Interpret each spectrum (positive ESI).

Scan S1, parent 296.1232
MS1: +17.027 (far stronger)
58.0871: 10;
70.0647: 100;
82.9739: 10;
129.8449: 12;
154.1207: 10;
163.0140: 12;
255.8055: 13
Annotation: Ion formula probably C13H18N3O5+. It comes off at 7.7 min. Collision energy 35.
Peaks: m/z 70.0647 C4H8N+

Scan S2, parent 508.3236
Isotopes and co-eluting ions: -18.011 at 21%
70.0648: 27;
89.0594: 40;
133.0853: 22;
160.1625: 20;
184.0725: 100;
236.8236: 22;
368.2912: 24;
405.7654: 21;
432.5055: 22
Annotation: Candidate ion formulas, none certain: C28H46NO7+, score 0.10. It comes off at 7.7 min. Collision energy 35.

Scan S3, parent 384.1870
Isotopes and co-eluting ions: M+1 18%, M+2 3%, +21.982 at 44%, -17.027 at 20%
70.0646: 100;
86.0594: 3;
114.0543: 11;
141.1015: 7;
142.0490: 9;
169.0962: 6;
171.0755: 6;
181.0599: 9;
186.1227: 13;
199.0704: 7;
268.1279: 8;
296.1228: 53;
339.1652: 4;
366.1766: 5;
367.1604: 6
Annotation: Likely formula C16H25N5O6 ([M+H]+, ion C16H26N5O6+). It comes off at 7.7 min. Collision energy 35.
Peaks: m/z 367.1604 C16H23N4O6+ (loss of NH3); m/z 296.1228 C13H18N3O5+ (loss of C3H8N2O); m/z 268.1279 C12H18N3O4+ (loss of C4H8N2O2); m/z 199.0704 C8H11N2O4+ (loss of C8H15N3O2); m/z 186.1227 C8H16N3O2+ (loss of C8H10N2O4); m/z 181.0599 C8H9N2O3+; m/z 171.0755 C7H11N2O3+; m/z 169.0962 C8H13N2O2+; m/z 142.0490 C6H8NO3+; m/z 141.1015 C7H13N2O+; m/z 114.0543 C5H8NO2+; m/z 70.0646 C4H8N+
Possible structures for C16H25N5O6 [M+H]+ (probability): CC(NC(=O)C1CCCN1C(=O)CNC(=O)C1CC(O)CN1C=O)C(N)=O (in silico): 0.19; something else: 0.81

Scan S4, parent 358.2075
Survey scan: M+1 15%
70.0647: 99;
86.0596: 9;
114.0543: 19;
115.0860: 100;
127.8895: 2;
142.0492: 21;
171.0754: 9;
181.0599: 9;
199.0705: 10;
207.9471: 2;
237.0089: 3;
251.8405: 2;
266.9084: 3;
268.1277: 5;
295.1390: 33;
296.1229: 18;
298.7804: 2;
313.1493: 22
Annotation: Ion formula probably C15H28N5O5+. This scan alone may not settle the call. It comes off at 7.7 min. Collision energy 35.
Peaks: m/z 313.1493 C13H21N4O5+ (loss of C2H7N); m/z 295.1390 C13H19N4O4+ (loss of C2H9NO); m/z 268.1277 C12H18N3O4+ (loss of C3H10N2O); m/z 199.0705 C8H11N2O4+ (loss of C7H17N3O); m/z 181.0599 C8H9N2O3+ (loss of C7H19N3O2); m/z 171.0754 C7H11N2O3+ (loss of C8H17N3O2); m/z 142.0492 C6H8NO3+; m/z 115.0860 C5H11N2O+; m/z 114.0543 C5H8NO2+; m/z 86.0596 C4H8NO+; m/z 70.0647 C4H8N+

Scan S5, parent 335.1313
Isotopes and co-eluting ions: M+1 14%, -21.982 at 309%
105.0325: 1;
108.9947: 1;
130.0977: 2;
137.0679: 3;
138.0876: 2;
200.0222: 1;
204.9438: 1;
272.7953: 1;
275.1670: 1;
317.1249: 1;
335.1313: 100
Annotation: Ion formula C13H20N4NaO5+; adduct and structure open. This scan alone may not settle the call. It comes off at 7.7 min. Collision energy 35.

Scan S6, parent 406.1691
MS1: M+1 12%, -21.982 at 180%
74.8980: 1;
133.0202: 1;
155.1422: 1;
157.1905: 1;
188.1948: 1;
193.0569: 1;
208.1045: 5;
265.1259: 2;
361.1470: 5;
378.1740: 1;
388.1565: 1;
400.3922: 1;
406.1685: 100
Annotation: Likely formula C16H25N5O6 ([M+Na]+, ion C16H25N5NaO6+). This ion alone may not settle the call. It comes off at 7.7 min. Collision energy 35.
Peaks: m/z 406.1685 precursor; m/z 388.1565 C16H23N5NaO5+ (loss of H2O); m/z 378.1740 C15H25N5NaO5+ (loss of CO); m/z 361.1470 C15H22N4NaO5+ (loss of CH3NO); m/z 265.1259 C10H18N4NaO3+ (loss of C6H7NO3); m/z 208.1045 C8H15N3NaO2+ (loss of C8H10N2O4); m/z 193.0569 C7H10N2NaO3+; m/z 155.1422 C10H19O+

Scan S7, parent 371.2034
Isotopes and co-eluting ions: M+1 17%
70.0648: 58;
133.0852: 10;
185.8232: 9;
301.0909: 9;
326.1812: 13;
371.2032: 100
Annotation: Neutral losses: CH3NO to 326.1812. It comes off at 7.7 min. Collision energy 35.

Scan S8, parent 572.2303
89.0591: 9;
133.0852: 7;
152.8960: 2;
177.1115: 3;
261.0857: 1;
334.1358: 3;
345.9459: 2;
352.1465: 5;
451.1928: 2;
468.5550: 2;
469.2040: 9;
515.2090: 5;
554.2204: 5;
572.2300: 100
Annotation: Likely formula C25H35N5O9 ([M+Na]+, ion C25H35N5NaO9+). The spectrum may be mixed. It comes off at 7.7 min. Collision energy 35.
Peaks: m/z 572.2300 precursor; m/z 554.2204 C25H33N5NaO8+ (loss of H2O); m/z 515.2090 C23H32N4NaO8+ (loss of C2H3NO); m/z 469.2040 C22H30N4NaO6+ (loss of C3H5NO3); m/z 352.1465 C14H23N3NaO6+; m/z 334.1358 C14H21N3NaO5+; m/z 261.0857 C13H13N2O4+; m/z 177.1115 C8H17O4+; m/z 133.0852 C6H13O3+; m/z 89.0591 C4H9O2+

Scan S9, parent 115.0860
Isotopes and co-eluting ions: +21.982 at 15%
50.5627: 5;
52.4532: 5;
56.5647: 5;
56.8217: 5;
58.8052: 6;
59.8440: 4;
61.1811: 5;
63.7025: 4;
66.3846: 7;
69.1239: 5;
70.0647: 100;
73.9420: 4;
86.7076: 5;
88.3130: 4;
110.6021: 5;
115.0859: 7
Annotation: Ion formula C5H11N2O+; adduct and structure open. Likely class: Carboxylic acids and derivatives. This scan alone may not settle the call. It comes off at 7.7 min. Collision energy 35.
Peaks: m/z 115.0859 precursor; m/z 70.0647 C4H8N+ (loss of CH3NO)
Possible structures (probability): 3-aminopiperidin-2-one, NC1CCCNC1=O as [M+H]+: 0.31; Ornithine, NCCCC(N)C(=O)O as [M+H-H2O]+: 0.25; prolinamide, NC(=O)C1CCCN1 as [M+H]+: 0.06; something else: 0.38

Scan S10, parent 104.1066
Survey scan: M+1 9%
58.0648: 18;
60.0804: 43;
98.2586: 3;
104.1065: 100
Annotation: Tentatively Choline, C[N+](C)(C)CCO (C5H14NO, [M]+). Likely class: Organonitrogen compounds. It comes off at 7.8 min. Collision energy 35.
Peaks: m/z 104.1065 precursor; m/z 60.0804 C3H10N+ (loss of C2H4O); m/z 58.0648 C3H8N+ (loss of C2H6O)
Possible structures for C5H14NO [M]+ (probability): Choline, C[N+](C)(C)CCO: 0.58; something else: 0.42

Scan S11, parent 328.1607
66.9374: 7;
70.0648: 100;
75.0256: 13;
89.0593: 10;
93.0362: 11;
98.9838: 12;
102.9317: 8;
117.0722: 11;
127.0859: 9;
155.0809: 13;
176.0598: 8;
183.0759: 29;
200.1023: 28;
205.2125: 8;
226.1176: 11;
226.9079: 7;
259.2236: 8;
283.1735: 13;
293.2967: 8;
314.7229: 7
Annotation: Ion formula probably C13H22N5O5+. The spectrum may be mixed. It comes off at 7.8 min. Collision energy 35.
Peaks: m/z 226.1176 C10H16N3O3+ (loss of C3H6N2O2); m/z 200.1023 C8H14N3O3+ (loss of C5H8N2O2); m/z 183.0759 C8H11N2O3+ (loss of C5H11N3O2); m/z 155.0809 C7H11N2O2+ (loss of C6H11N3O3); m/z 127.0859 C6H11N2O+; m/z 89.0593 C4H9O2+; m/z 70.0648 C4H8N+

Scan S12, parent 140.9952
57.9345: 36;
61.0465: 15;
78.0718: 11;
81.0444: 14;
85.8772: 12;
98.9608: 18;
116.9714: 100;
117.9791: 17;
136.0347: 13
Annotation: Reads as inorganic or metal-containing ion. It comes off at 7.8 min. Collision energy 35.

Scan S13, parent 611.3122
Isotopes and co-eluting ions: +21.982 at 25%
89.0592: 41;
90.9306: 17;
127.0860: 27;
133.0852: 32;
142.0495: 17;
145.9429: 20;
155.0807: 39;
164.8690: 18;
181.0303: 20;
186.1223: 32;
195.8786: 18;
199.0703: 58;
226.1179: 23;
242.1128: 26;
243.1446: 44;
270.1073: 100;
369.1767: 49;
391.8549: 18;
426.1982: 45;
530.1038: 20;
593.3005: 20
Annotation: Neutral losses: H2O to 593.3005. It comes off at 7.8 min. Collision energy 35.

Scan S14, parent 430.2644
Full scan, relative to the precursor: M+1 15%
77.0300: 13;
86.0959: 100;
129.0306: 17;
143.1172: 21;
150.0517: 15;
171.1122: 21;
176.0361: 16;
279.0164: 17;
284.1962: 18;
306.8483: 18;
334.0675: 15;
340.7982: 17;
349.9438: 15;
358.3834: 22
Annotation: Ion formula probably C19H36N5O6+. This scan alone may not settle the call. It comes off at 7.8 min. Collision energy 35.
Peaks: m/z 284.1962 C14H26N3O3+ (loss of C5H10N2O3); m/z 171.1122 C8H15N2O2+; m/z 143.1172 C7H15N2O+; m/z 86.0959 C5H12N+

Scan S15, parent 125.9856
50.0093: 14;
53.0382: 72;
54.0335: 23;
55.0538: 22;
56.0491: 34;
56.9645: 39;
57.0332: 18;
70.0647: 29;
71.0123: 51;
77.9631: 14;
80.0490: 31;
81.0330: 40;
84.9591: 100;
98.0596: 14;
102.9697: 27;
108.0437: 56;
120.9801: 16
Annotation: Not annotated. The spectrum may be mixed. It comes off at 7.9 min. Collision energy 35.

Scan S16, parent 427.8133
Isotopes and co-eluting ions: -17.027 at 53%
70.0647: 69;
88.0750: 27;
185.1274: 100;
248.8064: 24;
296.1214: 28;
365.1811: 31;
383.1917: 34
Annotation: Reads as inorganic or metal-containing ion. This scan alone may not settle the call. It comes off at 7.9 min. Collision energy 35.

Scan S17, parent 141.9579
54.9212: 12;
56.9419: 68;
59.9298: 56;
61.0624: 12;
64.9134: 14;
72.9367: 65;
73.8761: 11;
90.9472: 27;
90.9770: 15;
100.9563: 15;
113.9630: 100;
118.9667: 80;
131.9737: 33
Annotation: Reads as inorganic or metal-containing ion. It comes off at 7.9 min. Collision energy 35.

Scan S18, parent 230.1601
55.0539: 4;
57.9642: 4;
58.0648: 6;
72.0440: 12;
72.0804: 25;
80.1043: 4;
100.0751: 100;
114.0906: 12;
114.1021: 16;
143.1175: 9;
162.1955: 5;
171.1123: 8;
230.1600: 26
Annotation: Likely formula C9H19N5O2 ([M+H]+, ion C9H20N5O2+). The spectrum may be mixed. It comes off at 7.9 min. Collision energy 35.
Peaks: m/z 230.1600 precursor; m/z 171.1123 C8H15N2O2+ (loss of CH5N3); m/z 143.1175 C7H15N2O+ (loss of C2H5N3O); m/z 114.1021 C5H12N3+ (loss of C4H8N2O2); m/z 114.0906 C6H12NO+ (loss of C3H8N4O); m/z 100.0751 C5H10NO+ (loss of C4H10N4O); m/z 72.0804 C4H10N+ (loss of C5H10N4O2); m/z 72.0440 C3H6NO+ (loss of C6H14N4O); m/z 58.0648 C3H8N+ (loss of C6H12N4O2)
Possible structures for C9H19N5O2 [M+H]+ (probability): CC(=O)NCC(=O)NCCCCNC(=N)N (in silico): 0.09; CC(NC=O)C(=O)NCCCCNC(=N)N (in silico): 0.04; CCNC(=O)C(=O)NCCCCNC(=N)N (in silico): 0.03; something else: 0.84

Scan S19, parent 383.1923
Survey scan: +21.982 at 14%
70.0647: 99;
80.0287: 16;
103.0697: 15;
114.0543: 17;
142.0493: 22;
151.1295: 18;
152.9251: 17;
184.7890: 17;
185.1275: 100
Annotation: Unknown. It comes off at 7.9 min. Collision energy 35.

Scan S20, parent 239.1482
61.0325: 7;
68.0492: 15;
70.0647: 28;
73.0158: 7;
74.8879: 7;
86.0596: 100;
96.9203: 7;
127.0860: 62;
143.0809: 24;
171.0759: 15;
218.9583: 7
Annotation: No annotation. It comes off at 7.9 min. Collision energy 35.

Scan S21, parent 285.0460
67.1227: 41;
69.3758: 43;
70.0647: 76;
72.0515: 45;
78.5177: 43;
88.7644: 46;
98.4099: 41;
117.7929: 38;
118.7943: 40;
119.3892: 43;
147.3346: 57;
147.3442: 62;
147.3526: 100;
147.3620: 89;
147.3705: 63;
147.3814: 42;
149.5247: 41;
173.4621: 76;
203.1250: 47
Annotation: Ion formula probably C10H13N4O2S2+. This scan alone may not settle the call. Some main peaks are unassigned, so the spectrum may be mixed. It comes off at 7.9 min. Collision energy 35.

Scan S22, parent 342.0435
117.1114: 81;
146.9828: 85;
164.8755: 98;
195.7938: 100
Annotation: Reads as inorganic or metal-containing ion. It comes off at 8.0 min. Collision energy 35.

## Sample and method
Species: Homo sapiens
Instrument: Obitrap ID-X Tribrid
Method: HILIC, positive ESI, metabolomics
Decomposition stage: Fresh
Clinical group: deceased body donor
Material: tibial bone
Time: 2-10 days (fresh, pre-placement)
Study: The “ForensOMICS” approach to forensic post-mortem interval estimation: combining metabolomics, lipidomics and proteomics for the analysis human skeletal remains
